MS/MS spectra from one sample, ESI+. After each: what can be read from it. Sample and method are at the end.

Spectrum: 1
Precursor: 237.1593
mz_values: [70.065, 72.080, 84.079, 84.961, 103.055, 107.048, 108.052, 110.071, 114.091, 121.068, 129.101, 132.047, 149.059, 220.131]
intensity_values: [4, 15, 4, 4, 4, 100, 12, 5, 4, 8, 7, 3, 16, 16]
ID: Likely N-(4-aminobutyl)-3-(4-hydroxyphenyl)propanimidic acid, NCCCCNC(=O)CCc1ccc(O)cc1 (C13H20N2O2, [M+H]+). Elutes at 44 s.
Possible structures for C13H20N2O2 [M+H]+ (probability): N-(4-aminobutyl)-3-(4-hydroxyphenyl)propanimidic acid, NCCCCNC(=O)CCc1ccc(O)cc1 0.73; not listed 0.27
Peaks: 72.080 C4H10N+; 107.048 C7H7O+ hydroxybenzyl; 114.091 C6H12NO+; 129.101 C6H13N2O+; 149.059 C9H9O2+ (loss of C4H12N2)

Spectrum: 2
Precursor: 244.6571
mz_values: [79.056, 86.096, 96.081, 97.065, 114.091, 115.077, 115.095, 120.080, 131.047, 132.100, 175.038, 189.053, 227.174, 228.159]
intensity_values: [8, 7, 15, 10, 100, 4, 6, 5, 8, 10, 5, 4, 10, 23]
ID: No formula scored well. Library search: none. Elutes at 50 s.

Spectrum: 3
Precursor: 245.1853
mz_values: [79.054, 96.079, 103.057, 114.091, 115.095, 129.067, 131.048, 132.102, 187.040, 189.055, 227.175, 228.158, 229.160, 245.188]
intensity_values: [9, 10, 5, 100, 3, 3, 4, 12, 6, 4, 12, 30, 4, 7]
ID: Likely N-(6-aminohexanoyl)-6-aminohexanoic acid, NCCCCCC(=O)NCCCCCC(=O)O (C12H24N2O3, [M+H]+). Elutes at 51 s.
Possible structures for C12H24N2O3 [M+H]+ (probability): N-(6-aminohexanoyl)-6-aminohexanoic acid, NCCCCCC(=O)NCCCCCC(=O)O 0.72; not listed 0.28
Peaks: 79.054 C6H7+; 96.079 C6H10N+; 114.091 C6H12NO+; 131.048 C9H7O+; 132.102 C6H14NO2+; 227.175 C12H23N2O2+ (loss of H2O); 228.158 C12H22NO3+ (loss of NH3)

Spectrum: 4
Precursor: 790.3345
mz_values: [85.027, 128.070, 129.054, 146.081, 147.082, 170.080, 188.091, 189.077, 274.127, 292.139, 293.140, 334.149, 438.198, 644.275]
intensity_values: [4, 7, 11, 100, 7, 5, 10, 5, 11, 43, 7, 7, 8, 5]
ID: By mass alone: 146.081 C6H12NO3+, 128.070 C6H10NO2+. No formula scored well. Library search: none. Elutes at 51 s.

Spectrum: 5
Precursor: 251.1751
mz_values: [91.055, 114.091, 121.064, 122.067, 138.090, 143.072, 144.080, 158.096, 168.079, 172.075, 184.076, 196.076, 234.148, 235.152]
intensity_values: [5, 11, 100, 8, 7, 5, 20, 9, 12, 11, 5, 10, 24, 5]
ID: Likely formula C14H22N2O2 ([M+H]+, ion C14H23N2O2+). Elutes at 71 s.
Peaks: 114.091 C6H12NO+; 121.064 C8H9O+; 138.090 C8H12NO+; 158.096 C11H12N+ (loss of C3H11NO2); 234.148 C14H20NO2+ (loss of NH3)

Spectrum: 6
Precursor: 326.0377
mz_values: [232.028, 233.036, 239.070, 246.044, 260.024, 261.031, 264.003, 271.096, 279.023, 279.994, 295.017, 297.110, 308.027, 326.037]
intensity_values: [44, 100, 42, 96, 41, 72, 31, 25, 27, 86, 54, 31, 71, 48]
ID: Likely Urothion, CSc1c(C(O)CO)sc2nc3nc(N)[nH]c(=O)c3nc12 (C11H11N5O3S2, [M+H]+). Elutes at 100 s.
Possible structures for C11H11N5O3S2 [M+H]+ (probability): Urothion, CSc1c(C(O)CO)sc2nc3nc(N)[nH]c(=O)c3nc12 0.76; not listed 0.24
Peaks: 232.028 C9H6N5OS+ (loss of C2H6O2S); 233.036 C9H7N5OS+•; 246.044 C10H8N5OS+ (loss of CH4O2S); 261.031 C10H7N5O2S+•; 279.023 C10H9N5OS2+•; 279.994 C9H6N5O2S2+ (loss of C2H6O); 295.017 C10H9N5O2S2+•; 326.037 C11H12N5O3S2+ precursor

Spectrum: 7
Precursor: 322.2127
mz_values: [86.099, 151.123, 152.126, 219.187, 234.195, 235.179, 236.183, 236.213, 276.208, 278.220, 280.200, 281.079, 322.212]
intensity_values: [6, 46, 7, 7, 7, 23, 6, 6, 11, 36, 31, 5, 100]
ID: Ion formula probably C17H28N3O3+. Elutes at 123 s.
Possible structures for C17H27N3O3 [M+H]+ (probability): CC(=O)NC(CCCCNCCCCc1cccnc1)C(=O)O (in silico) 0.16; not listed 0.84
Peaks: 151.123 C9H15N2+; 234.195 C14H24N3+ (loss of C3H4O3); 235.179 C14H23N2O+ (loss of C3H5NO2); 280.200 C15H26N3O2+ (loss of C2H2O); 322.212 C17H28N3O3+ precursor

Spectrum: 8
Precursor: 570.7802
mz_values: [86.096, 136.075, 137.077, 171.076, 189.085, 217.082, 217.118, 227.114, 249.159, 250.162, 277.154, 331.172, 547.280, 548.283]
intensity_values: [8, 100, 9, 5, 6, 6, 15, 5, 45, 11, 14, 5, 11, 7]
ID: By mass alone: 136.075 C8H10NO+, 86.096 C5H12N+. Often a marker: 136.075 (tyrosine immonium); isomers are possible. No formula scored well. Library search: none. Elutes at 145 s.

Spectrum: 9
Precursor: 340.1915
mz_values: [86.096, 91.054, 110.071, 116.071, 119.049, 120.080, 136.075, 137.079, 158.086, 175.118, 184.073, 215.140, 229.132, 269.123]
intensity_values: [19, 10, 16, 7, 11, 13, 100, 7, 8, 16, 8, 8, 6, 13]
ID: By mass alone: 136.075 C8H10NO+, 120.080 C8H10N+, 116.071 C5H10NO2+, 110.071 C5H8N3+, 91.054 C7H7+, 86.096 C5H12N+. Often a marker: 136.075 (tyrosine immonium), 110.071 (histidine immonium); isomers are possible. No formula scored well. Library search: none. Elutes at 147 s.

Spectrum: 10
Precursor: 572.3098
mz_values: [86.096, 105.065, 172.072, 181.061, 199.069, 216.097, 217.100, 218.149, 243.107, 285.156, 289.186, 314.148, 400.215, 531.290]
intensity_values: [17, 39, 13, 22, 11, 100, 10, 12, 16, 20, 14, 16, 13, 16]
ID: By mass alone: 105.065 C3H9N2O2+, 86.096 C5H12N+. Often a marker: 86.096 (leucine or isoleucine immonium); isomers are possible. No formula scored well. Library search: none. Elutes at 153 s.

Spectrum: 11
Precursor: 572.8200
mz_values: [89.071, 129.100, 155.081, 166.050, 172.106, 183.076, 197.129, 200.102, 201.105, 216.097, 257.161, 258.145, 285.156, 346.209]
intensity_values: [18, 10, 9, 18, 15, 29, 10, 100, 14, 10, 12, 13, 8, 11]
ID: By mass alone: 155.081 C7H11N2O2+, 89.071 C3H9N2O+. No formula scored well. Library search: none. Elutes at 161 s.

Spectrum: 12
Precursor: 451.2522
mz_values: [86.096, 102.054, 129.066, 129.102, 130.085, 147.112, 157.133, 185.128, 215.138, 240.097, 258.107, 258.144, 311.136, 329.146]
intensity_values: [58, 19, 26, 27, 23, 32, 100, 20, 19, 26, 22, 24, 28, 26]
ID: Ion formula probably C20H36N4NaO6+. This ion alone may not settle the call. Elutes at 163 s.
Peaks: 86.096 C5H12N+; 102.054 C4H8NO2+; 129.066 C5H9N2O2+; 129.102 C6H13N2O+; 130.085 C6H12NO2+; 147.112 C6H15N2O2+; 157.133 C8H17N2O+; 215.138 C10H19N2O3+; 258.107 C10H16N3O5+; 258.144 C11H20N3O4+; 311.136 C15H21NO6+•; 329.146 C13H21N4O6+

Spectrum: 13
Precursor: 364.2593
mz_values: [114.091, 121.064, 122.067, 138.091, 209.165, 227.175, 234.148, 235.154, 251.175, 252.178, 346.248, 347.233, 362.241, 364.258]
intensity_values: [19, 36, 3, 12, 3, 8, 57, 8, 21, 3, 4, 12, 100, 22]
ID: Ion formula probably C20H34N3O3+. Elutes at 168 s.
Peaks: 114.091 C6H12NO+; 121.064 C8H9O+; 138.091 C8H12NO+; 227.175 C12H23N2O2+; 234.148 C14H20NO2+; 251.175 C14H23N2O2+; 346.248 C20H32N3O2+ (loss of H2O); 364.258 C20H34N3O3+ precursor

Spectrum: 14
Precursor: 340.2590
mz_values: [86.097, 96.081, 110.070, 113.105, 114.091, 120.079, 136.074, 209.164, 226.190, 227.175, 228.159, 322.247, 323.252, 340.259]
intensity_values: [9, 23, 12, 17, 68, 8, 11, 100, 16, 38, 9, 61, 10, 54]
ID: Likely O=C1CCCCCNC(=O)CCCCCNC(=O)CCCCCN1 (C18H33N3O3, [M+H]+). Likely class: Lactams. Elutes at 170 s.
Possible structures for C18H33N3O3 [M+H]+ (probability): O=C1CCCCCNC(=O)CCCCCNC(=O)CCCCCN1 0.72; not listed 0.28
Peaks: 86.097 C5H12N+; 96.081 C6H10N+; 110.070 C5H8N3+; 114.091 C6H12NO+; 209.164 C12H21N2O+; 226.190 C12H24N3O+; 227.175 C12H23N2O2+; 228.159 C12H22NO3+; 322.247 C18H32N3O2+ (loss of H2O); 340.259 C18H34N3O3+ precursor

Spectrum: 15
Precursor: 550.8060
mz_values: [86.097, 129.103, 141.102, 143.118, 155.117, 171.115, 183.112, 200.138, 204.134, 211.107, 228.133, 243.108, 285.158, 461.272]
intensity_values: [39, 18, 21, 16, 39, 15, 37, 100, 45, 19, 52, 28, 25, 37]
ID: By mass alone: 171.115 C13H15+, 155.117 C8H15N2O+, 143.118 C7H15N2O+, 141.102 C7H13N2O+, 86.097 C5H12N+. Often a marker: 86.097 (leucine or isoleucine immonium); isomers are possible. No formula scored well. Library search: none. Elutes at 177 s.

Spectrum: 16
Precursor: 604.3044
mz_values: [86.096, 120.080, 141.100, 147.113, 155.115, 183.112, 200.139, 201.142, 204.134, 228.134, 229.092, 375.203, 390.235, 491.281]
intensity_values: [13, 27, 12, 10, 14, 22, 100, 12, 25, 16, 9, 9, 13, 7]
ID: By mass alone: 120.080 C8H10N+, 86.096 C5H12N+. Often a marker: 120.080 (phenylalanine immonium); isomers are possible. No formula scored well. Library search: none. Elutes at 179 s.

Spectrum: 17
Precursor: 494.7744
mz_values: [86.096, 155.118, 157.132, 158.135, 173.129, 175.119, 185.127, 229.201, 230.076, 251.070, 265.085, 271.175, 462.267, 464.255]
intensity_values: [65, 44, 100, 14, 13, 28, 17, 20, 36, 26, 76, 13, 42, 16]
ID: By mass alone: 155.118 C8H15N2O+, 86.096 C5H12N+. Often a marker: 86.096 (leucine or isoleucine immonium); isomers are possible. No formula scored well. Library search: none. Elutes at 182 s.

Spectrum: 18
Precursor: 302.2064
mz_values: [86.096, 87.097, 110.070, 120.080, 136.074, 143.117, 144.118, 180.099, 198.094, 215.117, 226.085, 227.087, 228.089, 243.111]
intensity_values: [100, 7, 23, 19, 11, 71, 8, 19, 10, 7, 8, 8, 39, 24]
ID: Ion formula probably C14H28N3O4+. Elutes at 183 s.
Possible structures for C14H27N3O4 [M+H]+ (probability): Gly-Ile-Ile, CCC(C)C(NC(=O)C(NC(=O)CN)C(C)CC)C(=O)O 0.15; CC(C)CC(N)C(=O)NCC(=O)NC(CC(C)C)C(=O)O 0.07; Gly-Leu-Ile, CCC(C)C(NC(=O)C(CC(C)C)NC(=O)CN)C(=O)O 0.05; Gly-Ile-Leu, CCC(C)C(NC(=O)CN)C(=O)NC(CC(C)C)C(=O)O 0.05; not listed 0.68
Peaks: 86.096 C5H12N+; 110.070 C5H8N3+; 120.080 C8H10N+; 143.117 C7H15N2O+

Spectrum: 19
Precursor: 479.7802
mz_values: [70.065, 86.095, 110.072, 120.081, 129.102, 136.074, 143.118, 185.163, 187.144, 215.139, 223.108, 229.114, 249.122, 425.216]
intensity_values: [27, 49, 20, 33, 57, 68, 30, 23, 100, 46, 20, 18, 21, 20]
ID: By mass alone: 143.118 C7H15N2O+, 129.102 C6H13N2O+, 120.081 C8H10N+, 70.065 C4H8N+. Often a marker: 120.081 (phenylalanine immonium), 70.065 (proline immonium); isomers are possible. No formula scored well. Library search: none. Elutes at 186 s.

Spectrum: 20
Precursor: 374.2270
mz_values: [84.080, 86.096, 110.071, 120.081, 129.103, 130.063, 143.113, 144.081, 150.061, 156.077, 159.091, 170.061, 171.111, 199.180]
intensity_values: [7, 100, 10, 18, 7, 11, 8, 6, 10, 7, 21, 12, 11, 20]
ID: Likely formula C17H31N3O6 ([M+H]+, ion C17H32N3O6+). A better scan would help confirm this. Elutes at 190 s.
Possible structures for C17H31N3O6 [M+H]+ (probability): Leu-Leu-Glu, CC(C)CC(N)C(=O)NC(CC(C)C)C(=O)NC(CCC(=O)O)C(=O)O 0.15; Ile-Ile-Glu, CCC(C)C(N)C(=O)NC(C(=O)NC(CCC(=O)O)C(=O)O)C(C)CC 0.12; Leu-Ile-Glu, CCC(C)C(NC(=O)C(N)CC(C)C)C(=O)NC(CCC(=O)O)C(=O)O 0.07; Ile-Leu-Glu, CCC(C)C(N)C(=O)NC(CC(C)C)C(=O)NC(CCC(=O)O)C(=O)O 0.06; not listed 0.60
Peaks: 84.080 C5H10N+; 86.096 C5H12N+; 110.071 C5H8N3+; 120.081 C8H10N+; 144.081 C10H10N+; 159.091 C10H11N2+; 171.111 C8H15N2O2+; 199.180 C11H23N2O+

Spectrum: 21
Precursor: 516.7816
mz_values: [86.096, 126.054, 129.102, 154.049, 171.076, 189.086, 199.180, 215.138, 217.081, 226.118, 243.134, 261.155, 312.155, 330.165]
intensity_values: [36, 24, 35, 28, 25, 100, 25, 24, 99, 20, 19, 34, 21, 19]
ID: By mass alone: 171.076 C7H11N2O3+, 154.049 C7H8NO3+, 129.102 C6H13N2O+, 86.096 C5H12N+. Often a marker: 86.096 (leucine or isoleucine immonium); isomers are possible. No formula scored well. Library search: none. Elutes at 191 s.

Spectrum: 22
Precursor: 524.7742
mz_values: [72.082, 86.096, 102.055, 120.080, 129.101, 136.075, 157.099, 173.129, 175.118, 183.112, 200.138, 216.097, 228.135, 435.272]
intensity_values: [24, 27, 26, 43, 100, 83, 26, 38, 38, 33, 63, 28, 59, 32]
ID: By mass alone: 120.080 C8H10N+, 102.055 C4H8NO2+, 86.096 C5H12N+. Often a marker: 120.080 (phenylalanine immonium), 86.096 (leucine or isoleucine immonium); isomers are possible. No formula scored well. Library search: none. Elutes at 194 s.

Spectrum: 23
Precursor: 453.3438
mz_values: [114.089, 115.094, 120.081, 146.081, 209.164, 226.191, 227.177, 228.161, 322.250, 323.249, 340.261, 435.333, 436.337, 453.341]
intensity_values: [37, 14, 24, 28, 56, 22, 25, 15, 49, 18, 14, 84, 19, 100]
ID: The ion is C24H45N4O4+. A better scan would help confirm this. Elutes at 197 s.
Peaks: 120.081 C8H10N+; 146.081 C6H12NO3+; 209.164 C12H21N2O+; 226.191 C12H24N3O+; 228.161 C15H20N2+•; 322.250 C20H34O3+•; 435.333 C24H43N4O3+ (loss of H2O); 453.341 C24H45N4O4+ precursor

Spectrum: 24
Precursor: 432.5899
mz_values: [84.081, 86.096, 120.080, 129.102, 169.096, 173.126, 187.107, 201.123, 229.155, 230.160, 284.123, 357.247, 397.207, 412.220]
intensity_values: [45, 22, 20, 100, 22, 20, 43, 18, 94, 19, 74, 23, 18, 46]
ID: By mass alone: 129.102 C6H13N2O+, 120.080 C8H10N+, 86.096 C5H12N+. Often a marker: 120.080 (phenylalanine immonium), 86.096 (leucine or isoleucine immonium); isomers are possible. No formula scored well. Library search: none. Elutes at 201 s.

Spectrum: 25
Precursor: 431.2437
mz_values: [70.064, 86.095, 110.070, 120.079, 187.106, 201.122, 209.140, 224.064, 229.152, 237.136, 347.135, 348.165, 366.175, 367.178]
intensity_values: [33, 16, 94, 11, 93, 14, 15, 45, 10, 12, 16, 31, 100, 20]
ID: By mass alone: 110.070 C5H8N3+, 86.095 C5H12N+, 70.064 C4H8N+. Often a marker: 110.070 (histidine immonium), 86.095 (leucine or isoleucine immonium), 70.064 (proline immonium); isomers are possible. No formula scored well. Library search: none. Elutes at 210 s.

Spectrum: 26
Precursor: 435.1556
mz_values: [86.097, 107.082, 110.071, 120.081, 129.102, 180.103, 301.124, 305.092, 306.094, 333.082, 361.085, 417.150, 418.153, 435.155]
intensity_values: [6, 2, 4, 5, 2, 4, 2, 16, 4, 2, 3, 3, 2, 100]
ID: By mass alone: 129.102 C6H13N2O+, 120.081 C8H10N+, 110.071 C5H8N3+. Often a marker: 120.081 (phenylalanine immonium), 110.071 (histidine immonium); isomers are possible. No formula scored well. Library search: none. Elutes at 212 s.

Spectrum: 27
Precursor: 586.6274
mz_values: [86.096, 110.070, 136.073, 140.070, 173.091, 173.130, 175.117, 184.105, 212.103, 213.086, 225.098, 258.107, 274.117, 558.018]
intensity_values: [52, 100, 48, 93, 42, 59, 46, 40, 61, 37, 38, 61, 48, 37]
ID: By mass alone: 173.091 C7H13N2O3+, 140.070 C7H10NO2+, 110.070 C5H8N3+, 86.096 C5H12N+. Often a marker: 110.070 (histidine immonium), 86.096 (leucine or isoleucine immonium); isomers are possible. No formula scored well. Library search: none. Elutes at 212 s.

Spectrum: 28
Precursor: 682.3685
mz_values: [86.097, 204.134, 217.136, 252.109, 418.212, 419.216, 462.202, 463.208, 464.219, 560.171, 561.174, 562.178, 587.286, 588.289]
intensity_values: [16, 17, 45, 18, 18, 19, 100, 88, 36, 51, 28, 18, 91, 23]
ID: No formula scored well. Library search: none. Elutes at 217 s.

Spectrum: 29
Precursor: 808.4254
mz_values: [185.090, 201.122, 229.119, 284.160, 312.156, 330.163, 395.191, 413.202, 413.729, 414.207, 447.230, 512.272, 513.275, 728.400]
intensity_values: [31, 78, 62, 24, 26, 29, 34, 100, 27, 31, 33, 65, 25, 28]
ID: No formula scored well. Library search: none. Elutes at 217 s.

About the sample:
Source: Mus musculus
Mass spectrometer: maXis
Study design: Fecal metabolomics of mice in a study of how CRTAM modulation affects the balance between gut microbiota and the mucosal immune system, at baseline and during enteric Salmonella infection. Fecal samples were collected from individual mice at several days around infection, alongside extraction blanks.
Sex: female
Health: unhealthy (Salmonella infected)
Material: feces
Method: C18 reverse phase, positive ESI, Bruker maXis Impact
Time: day 15
Treatment: Salmonella infection
Extract: 50% methanol
Data set: SEED - Mouse Fecal Samples
Keywords: mouse, fecal, CMI, SEED
MassIVE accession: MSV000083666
